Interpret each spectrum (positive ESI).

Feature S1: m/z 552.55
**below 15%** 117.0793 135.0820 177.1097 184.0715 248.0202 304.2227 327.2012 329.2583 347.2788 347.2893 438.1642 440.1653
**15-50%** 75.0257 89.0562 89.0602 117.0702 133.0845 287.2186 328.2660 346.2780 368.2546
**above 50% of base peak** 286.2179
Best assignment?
Fragments with one fitting formula: 117.0702 C9H9+, 89.0602 C4H9O2+. No confident formula. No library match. Eluted at 834 s.

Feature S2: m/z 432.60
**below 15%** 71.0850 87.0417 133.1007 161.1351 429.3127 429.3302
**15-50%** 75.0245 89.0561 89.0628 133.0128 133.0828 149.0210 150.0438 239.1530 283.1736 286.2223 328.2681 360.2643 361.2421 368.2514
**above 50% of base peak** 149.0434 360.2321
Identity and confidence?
No confident formula. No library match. Eluted at 838 s.

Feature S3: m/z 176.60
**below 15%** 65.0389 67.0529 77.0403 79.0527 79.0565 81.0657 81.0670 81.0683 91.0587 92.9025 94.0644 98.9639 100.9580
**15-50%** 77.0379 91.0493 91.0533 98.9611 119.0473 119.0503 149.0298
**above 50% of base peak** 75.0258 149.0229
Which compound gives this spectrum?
No confident formula. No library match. Eluted at 835 s.

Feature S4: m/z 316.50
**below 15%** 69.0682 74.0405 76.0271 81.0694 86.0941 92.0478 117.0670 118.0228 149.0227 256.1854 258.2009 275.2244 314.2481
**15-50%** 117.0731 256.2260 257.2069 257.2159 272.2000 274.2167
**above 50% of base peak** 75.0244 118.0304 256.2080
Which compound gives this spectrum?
No confident formula. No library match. Eluted at 836 s.

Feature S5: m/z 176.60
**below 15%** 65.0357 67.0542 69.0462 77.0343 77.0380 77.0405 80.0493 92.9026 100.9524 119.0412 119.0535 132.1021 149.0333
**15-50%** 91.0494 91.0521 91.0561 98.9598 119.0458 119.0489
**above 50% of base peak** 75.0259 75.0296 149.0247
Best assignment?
No confident formula. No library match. Eluted at 834 s.

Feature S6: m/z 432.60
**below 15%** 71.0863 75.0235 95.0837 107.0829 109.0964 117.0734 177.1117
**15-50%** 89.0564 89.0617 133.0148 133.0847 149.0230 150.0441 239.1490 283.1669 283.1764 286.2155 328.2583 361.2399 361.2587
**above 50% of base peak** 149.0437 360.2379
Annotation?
No confident formula. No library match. Eluted at 835 s.

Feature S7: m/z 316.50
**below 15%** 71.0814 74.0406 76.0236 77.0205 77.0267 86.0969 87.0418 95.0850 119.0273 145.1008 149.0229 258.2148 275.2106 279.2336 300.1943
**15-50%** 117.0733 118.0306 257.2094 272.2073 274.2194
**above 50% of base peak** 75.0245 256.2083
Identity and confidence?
Fragments with one fitting formula: 86.0969 C5H12N+. No confident formula. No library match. Eluted at 835 s.

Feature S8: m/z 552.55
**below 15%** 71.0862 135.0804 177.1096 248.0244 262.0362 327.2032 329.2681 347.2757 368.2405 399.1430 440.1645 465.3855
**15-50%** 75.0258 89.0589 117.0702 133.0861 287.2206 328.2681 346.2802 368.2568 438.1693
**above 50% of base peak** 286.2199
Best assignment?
Fragments with one fitting formula: 135.0804 C9H11O+, 133.0861 C6H13O3+, 117.0702 C9H9+. No confident formula. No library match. Eluted at 840 s.

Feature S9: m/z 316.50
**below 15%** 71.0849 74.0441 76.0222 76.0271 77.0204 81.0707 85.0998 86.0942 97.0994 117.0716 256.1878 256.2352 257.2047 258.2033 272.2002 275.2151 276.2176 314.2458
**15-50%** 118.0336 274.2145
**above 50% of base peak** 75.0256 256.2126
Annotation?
No confident formula. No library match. Eluted at 841 s.

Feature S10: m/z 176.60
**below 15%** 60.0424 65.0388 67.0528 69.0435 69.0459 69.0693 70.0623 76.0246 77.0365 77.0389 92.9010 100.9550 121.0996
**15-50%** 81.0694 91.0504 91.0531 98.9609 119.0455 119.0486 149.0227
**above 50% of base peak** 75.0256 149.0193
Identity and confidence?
No confident formula. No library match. Eluted at 836 s.

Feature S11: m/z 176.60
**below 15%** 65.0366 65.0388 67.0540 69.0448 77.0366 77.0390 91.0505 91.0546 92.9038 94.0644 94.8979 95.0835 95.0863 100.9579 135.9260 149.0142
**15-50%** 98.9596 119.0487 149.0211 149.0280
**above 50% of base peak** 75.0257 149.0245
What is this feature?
No confident formula. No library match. Eluted at 833 s.

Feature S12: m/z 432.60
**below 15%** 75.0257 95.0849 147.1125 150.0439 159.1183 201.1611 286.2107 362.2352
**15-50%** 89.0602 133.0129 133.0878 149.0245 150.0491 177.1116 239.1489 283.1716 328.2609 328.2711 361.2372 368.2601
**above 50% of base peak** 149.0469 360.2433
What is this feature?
Fragments with one fitting formula: 147.1125 C6H15N2O2+, 89.0602 C4H9O2+. No confident formula. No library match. Eluted at 834 s.

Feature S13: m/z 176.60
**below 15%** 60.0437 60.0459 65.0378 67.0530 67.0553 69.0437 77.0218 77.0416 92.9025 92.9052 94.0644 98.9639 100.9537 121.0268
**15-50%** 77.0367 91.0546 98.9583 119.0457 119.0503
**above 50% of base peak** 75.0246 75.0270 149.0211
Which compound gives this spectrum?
No confident formula. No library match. Eluted at 840 s.

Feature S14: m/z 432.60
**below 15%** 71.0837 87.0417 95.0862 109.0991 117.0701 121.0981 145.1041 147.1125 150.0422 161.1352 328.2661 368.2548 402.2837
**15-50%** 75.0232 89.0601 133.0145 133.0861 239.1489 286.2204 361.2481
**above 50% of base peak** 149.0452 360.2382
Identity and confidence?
Fragments with one fitting formula: 147.1125 C6H15N2O2+, 133.0861 C6H13O3+, 117.0701 C9H9+, 89.0601 C4H9O2+. No confident formula. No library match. Eluted at 841 s.

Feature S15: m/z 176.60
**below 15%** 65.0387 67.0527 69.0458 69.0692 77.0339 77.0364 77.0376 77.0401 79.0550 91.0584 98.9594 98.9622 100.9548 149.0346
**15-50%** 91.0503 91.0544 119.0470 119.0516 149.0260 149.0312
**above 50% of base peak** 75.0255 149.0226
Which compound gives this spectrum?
No confident formula. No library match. Eluted at 837 s.

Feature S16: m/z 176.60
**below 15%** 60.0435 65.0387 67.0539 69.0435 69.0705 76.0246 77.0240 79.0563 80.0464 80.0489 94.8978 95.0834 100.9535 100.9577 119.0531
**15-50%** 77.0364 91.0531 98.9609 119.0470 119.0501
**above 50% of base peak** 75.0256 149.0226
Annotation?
No confident formula. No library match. Eluted at 833 s.

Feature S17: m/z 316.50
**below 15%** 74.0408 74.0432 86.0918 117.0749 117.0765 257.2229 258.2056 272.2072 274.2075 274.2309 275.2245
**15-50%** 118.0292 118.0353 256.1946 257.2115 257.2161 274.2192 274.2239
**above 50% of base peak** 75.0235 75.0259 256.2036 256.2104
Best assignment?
No confident formula. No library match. Eluted at 834 s.

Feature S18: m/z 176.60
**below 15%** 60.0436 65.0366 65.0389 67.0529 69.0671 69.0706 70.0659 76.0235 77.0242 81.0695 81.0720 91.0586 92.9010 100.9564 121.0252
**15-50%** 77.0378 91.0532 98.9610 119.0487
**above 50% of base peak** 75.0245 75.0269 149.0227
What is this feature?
No confident formula. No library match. Eluted at 838 s.

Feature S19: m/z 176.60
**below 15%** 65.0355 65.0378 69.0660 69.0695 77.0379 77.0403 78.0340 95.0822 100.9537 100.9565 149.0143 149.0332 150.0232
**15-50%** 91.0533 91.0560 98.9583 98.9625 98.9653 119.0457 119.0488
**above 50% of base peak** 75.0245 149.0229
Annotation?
No confident formula. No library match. Eluted at 839 s.

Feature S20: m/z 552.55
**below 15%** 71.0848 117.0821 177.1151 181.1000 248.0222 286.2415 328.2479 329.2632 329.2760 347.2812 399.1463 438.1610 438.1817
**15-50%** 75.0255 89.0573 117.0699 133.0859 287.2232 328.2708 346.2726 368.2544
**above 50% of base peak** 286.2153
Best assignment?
Fragments with one fitting formula: 133.0859 C6H13O3+, 117.0699 C9H9+. No confident formula. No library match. Eluted at 837 s.

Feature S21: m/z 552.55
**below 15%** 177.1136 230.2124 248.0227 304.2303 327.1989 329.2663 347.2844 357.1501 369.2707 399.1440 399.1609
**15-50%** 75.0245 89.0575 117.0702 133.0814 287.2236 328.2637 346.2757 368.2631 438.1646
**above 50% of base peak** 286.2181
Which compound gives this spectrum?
Fragments with one fitting formula: 117.0702 C9H9+. No confident formula. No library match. Eluted at 836 s.

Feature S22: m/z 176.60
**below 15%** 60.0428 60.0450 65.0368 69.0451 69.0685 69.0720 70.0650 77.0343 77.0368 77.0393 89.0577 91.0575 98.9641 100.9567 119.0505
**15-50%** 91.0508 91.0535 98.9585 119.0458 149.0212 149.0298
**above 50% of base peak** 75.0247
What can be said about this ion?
No confident formula. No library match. Eluted at 841 s.

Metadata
Study organism: Water
Sample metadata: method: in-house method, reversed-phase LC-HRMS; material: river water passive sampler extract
